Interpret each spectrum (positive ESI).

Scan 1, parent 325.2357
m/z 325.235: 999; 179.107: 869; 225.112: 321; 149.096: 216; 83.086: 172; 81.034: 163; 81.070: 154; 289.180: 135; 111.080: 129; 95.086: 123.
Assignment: Small ions: 149.096 C10H13O+, 111.080 C7H11O+, 95.086 C7H11+, 83.086 C6H11+, 81.070 C6H9+, 81.034 C5H5O+. Formula: undetermined. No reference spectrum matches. RT 5.3 min.

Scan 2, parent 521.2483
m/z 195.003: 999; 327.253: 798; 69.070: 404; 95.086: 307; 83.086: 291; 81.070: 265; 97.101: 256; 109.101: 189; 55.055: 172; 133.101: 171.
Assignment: Small ions: 109.101 C8H13+, 97.101 C7H13+, 95.086 C7H11+, 83.086 C6H11+, 81.070 C6H9+, 69.070 C5H9+, 55.055 C4H7+. Formula: undetermined. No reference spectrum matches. RT 5.3 min.

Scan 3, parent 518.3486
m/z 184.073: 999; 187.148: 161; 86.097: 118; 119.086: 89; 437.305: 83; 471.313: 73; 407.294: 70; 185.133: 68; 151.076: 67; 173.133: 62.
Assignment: Formula candidates: C30H48NO6+ (91% of fragment height). Assuming C30H48NO6+: assigned ions: 437.305 C29H41O3+, 407.294 C28H39O2+, 187.148 C14H19+, 185.133 C14H17+, 173.133 C13H17+, 151.076 C9H11O2+, 119.086 C9H11+, 86.097 C5H12N+. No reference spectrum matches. RT 5.5 min.

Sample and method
Source given for the study: environmental samples
MS platform: Q Exactive
Method: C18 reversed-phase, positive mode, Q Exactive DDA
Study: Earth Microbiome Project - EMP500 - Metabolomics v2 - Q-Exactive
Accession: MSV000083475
